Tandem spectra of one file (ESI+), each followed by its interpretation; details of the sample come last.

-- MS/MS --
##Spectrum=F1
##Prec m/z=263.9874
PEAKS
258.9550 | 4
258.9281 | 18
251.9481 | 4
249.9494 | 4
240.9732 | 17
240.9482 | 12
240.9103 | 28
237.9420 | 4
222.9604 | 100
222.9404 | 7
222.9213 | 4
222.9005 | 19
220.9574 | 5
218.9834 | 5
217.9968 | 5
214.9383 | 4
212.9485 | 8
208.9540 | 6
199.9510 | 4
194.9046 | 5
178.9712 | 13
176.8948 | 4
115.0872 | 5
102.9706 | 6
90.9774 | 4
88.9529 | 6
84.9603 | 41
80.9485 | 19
Reads as inorganic or metal-containing ion. It comes off at 0.6 min.

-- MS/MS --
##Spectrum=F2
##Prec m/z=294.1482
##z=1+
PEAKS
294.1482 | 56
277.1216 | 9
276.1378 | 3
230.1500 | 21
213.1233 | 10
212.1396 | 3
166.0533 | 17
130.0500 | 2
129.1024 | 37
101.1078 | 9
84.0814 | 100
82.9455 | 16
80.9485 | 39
Fragments with one fitting formula: 129.1024 C6H13N2O+, 101.1078 C5H13N2+, 84.0814 C5H10N+. Possible markers: 84.0814 (lysine or pipecolate immonium). It comes off at 0.6 min.

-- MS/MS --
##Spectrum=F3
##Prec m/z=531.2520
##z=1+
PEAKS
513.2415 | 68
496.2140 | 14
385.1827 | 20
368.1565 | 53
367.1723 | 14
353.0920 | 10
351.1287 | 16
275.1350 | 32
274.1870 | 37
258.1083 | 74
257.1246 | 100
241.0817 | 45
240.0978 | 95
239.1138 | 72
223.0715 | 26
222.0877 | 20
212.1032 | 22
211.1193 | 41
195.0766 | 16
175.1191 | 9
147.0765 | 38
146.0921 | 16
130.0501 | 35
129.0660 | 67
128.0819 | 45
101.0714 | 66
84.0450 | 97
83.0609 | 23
Fragments with one fitting formula: 147.0765 C5H11N2O3+, 130.0501 C5H8NO3+, 129.0660 C5H9N2O2+, 128.0819 C5H10N3O+, 101.0714 C4H9N2O+, 84.0450 C4H6NO+, 83.0609 C4H7N2+. Possible markers: 84.0450 (glutamate or glutamine fragment). Formula candidates: C19H39N4O13+ 0.23. It comes off at 0.9 min.

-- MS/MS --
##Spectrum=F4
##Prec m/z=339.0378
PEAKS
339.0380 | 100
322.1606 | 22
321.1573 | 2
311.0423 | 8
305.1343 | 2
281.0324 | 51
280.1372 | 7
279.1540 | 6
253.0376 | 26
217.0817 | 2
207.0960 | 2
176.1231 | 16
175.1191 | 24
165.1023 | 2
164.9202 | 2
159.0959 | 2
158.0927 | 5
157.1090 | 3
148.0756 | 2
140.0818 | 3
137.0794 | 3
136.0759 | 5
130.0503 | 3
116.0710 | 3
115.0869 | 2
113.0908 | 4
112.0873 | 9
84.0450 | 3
Losses from the precursor: C3H2O3 to 253.0376. Fragments with one fitting formula: 136.0759 C8H10NO+, 130.0503 C5H8NO3+, 116.0710 C5H10NO2+, 112.0873 C5H10N3+, 84.0450 C4H6NO+. It comes off at 0.8 min.

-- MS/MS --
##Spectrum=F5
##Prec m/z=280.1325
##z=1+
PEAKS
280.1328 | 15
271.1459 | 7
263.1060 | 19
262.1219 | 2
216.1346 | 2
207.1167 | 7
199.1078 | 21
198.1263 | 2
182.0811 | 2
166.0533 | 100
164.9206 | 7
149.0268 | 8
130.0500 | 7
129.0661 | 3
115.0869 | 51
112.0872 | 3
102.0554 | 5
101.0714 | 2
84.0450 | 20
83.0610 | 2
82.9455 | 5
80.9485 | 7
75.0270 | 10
Ion C10H22N3O4S+, likely [M+H]+ of C10H21N3O4S; structure open. It comes off at 0.6 min.
Fragment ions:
- 75.0270: C3H7S+
- 84.0450: C4H6NO+ (loss of C6H16N2O3S)
- 102.0554: C4H8NO2+ (loss of C6H14N2O2S)
- 115.0869: C5H11N2O+ (loss of C5H11NO3S)
- 130.0500: C5H8NO3+ (loss of C5H14N2OS)
- 149.0268: C5H9O3S+ (loss of C5H13N3O)
- 166.0533: C5H12NO3S+ (loss of C5H10N2O)
- 199.1078: C9H15N2O3+ (loss of CH7NOS)
- 207.1167: C8H19N2O2S+ (loss of C2H3NO2)
- 263.1060: C10H19N2O4S+ (loss of NH3)
- 280.1328: precursor

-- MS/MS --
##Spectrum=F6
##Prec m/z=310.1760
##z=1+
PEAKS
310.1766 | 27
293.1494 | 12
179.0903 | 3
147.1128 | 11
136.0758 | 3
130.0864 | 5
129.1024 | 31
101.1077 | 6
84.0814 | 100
Tentatively H-Lys-Tyr-OH, NCCCCC(N)C(=O)NC(Cc1ccc(O)cc1)C(=O)O or a related isomer (C15H23N3O4, [M+H]+). Class: Carboxylic acids and derivatives. It comes off at 0.7 min.
Fragment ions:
- 84.0814: C5H10N+
- 101.1077: C5H13N2+
- 129.1024: C6H13N2O+ (loss of C9H11NO3)
- 130.0864: C6H12NO2+ (loss of C9H12N2O2)
- 147.1128: C6H15N2O2+ (loss of C9H9NO2)
- 310.1766: precursor
Ranked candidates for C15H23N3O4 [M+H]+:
- 0.58 H-Lys-Tyr-OH, NCCCCC(N)C(=O)NC(Cc1ccc(O)cc1)C(=O)O
- 0.07 tyrosyllysine, NCCCCC(NC(=O)C(N)Cc1ccc(O)cc1)C(=O)O
- 0.35 not listed

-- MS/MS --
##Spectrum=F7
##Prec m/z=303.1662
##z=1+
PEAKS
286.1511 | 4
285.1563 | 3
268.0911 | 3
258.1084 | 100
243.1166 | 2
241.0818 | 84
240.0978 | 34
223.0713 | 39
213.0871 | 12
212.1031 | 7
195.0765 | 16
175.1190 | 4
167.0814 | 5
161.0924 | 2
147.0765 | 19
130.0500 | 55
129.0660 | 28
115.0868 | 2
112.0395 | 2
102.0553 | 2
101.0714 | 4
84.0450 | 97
Tentative composition C12H23N4O5+. It comes off at 0.8 min.
Fragment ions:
- 84.0450: C4H6NO+
- 101.0714: C4H9N2O+
- 129.0660: C5H9N2O2+ (loss of C7H14N2O3)
- 130.0500: C5H8NO3+ (loss of C7H15N3O2)
- 147.0765: C5H11N2O3+ (loss of C7H12N2O2)
- 167.0814: C8H11N2O2+ (loss of C4H12N2O3)
- 175.1190: C6H15N4O2+ (loss of C6H8O3)
- 195.0765: C9H11N2O3+ (loss of C3H12N2O2)
- 212.1031: C9H14N3O3+ (loss of C3H9NO2)
- 213.0871: C9H13N2O4+ (loss of C3H10N2O)
- 240.0978: C10H14N3O4+ (loss of C2H9NO)
- 258.1084: C10H16N3O5+ (loss of C2H7N)

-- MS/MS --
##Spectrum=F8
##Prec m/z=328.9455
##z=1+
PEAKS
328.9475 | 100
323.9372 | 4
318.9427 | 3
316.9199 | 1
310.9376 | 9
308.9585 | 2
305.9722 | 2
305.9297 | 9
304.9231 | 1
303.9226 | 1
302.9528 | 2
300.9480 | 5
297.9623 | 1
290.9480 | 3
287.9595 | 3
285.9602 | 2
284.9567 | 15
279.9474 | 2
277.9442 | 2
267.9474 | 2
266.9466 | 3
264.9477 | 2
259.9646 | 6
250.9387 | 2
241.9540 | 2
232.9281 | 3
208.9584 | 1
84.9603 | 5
Reads as inorganic or metal-containing ion. It comes off at 0.6 min.

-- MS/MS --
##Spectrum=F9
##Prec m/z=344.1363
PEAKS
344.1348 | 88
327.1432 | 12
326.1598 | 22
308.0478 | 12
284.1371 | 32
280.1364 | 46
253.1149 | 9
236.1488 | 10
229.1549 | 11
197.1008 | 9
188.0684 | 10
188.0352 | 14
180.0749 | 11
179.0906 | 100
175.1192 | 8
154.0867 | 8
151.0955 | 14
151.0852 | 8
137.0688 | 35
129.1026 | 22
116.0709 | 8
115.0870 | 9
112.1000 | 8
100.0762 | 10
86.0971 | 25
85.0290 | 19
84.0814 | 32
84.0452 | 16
Fragments with one fitting formula: 154.0867 C8H12NO2+, 129.1026 C6H13N2O+, 116.0709 C5H10NO2+, 115.0870 C5H11N2O+, 100.0762 C5H10NO+, 86.0971 C5H12N+, 85.0290 C4H5O2+, 84.0814 C5H10N+, 84.0452 C4H6NO+. Possible markers: 86.0971 (leucine or isoleucine immonium), 84.0814 (lysine or pipecolate immonium), 84.0452 (glutamate or glutamine fragment). It comes off at 0.7 min.

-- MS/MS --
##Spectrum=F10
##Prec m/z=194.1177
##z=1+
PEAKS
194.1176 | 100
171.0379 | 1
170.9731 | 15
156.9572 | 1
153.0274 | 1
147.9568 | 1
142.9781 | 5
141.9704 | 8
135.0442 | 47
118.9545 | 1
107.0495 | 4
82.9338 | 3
Ion formula C11H16NO2+; adduct and structure open. A better scan would help confirm this. It comes off at 0.5 min.
Fragment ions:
- 107.0495: C7H7O+ (loss of C4H9NO)
- 135.0442: C8H7O2+ (loss of C3H9N)
- 194.1176: precursor
Ranked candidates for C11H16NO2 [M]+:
- 0.39 (4-carboxyphenyl)methyl-trimethylazanium, C[N+](C)(C)Cc1ccc(C(=O)O)cc1
- 0.61 not listed

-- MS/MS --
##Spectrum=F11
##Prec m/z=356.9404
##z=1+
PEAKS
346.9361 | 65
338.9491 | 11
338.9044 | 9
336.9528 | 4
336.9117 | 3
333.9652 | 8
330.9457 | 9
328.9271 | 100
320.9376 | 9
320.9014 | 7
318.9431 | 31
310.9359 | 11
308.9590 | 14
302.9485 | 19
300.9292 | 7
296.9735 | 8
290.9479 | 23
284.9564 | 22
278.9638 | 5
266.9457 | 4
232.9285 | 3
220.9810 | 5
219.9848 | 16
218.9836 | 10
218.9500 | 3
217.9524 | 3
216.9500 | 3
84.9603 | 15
Reads as inorganic or metal-containing ion. It comes off at 0.6 min.

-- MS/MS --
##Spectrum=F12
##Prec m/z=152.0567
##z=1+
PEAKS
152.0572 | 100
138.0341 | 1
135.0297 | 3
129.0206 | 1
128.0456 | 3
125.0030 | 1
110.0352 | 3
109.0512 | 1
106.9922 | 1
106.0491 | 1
Tentative composition C5H6N5O+. This spectrum alone may not be enough to confirm it. It comes off at 0.9 min.

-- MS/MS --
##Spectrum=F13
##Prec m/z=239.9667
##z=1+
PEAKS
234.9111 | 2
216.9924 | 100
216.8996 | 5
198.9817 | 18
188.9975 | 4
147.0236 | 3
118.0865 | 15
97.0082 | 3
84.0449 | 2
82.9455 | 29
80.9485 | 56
Reads as inorganic or metal-containing ion. A better scan would help confirm this. It comes off at 0.6 min.

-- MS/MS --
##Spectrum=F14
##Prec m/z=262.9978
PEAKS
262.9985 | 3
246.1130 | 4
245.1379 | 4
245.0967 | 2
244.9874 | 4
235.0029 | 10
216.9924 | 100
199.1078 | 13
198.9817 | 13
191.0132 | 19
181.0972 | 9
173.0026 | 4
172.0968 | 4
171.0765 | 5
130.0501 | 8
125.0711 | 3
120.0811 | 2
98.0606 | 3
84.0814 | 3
Losses from the precursor: CO to 235.0029, CH2O2 to 216.9924, CH2O2 + H2O to 198.9817. It comes off at 0.7 min.

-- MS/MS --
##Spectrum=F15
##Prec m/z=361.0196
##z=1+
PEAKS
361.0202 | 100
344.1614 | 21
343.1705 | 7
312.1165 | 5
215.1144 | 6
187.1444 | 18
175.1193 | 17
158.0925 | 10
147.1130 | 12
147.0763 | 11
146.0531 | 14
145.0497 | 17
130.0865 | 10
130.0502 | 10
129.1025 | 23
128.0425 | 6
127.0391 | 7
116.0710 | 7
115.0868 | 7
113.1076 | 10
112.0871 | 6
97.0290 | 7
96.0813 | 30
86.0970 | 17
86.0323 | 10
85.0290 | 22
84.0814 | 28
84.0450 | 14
Formula candidates: C10H15KN2O8P+ 0.69. Top candidate: [M+K]+ of C10H15N2O8P. If C10H15KN2O8P+: fragments: 147.0763 C5H11N2O3+, 145.0497 C6H9O4+, 130.0865 C6H12NO2+, 130.0502 C5H8NO3+, 129.1025 C6H13N2O+, 127.0391 C6H7O3+, 116.0710 C5H10NO2+, 115.0868 C5H11N2O+, 113.1076 C6H13N2+, 97.0290 C5H5O2+, 96.0813 C6H10N+, 86.0970 C5H12N+, 85.0290 C4H5O2+, 84.0814 C5H10N+, 84.0450 C4H6NO+. It comes off at 0.7 min.

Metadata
Organism or sample type: Pseudo-nitzschia antarctica
Mass spectrometer: Q Exactive
This injection: method: Q Exactive, positive mode, top5 DDA; extract: 20% methanol; material: cell extract
Dataset: Pseudonitzschia Cell Extracts 191228
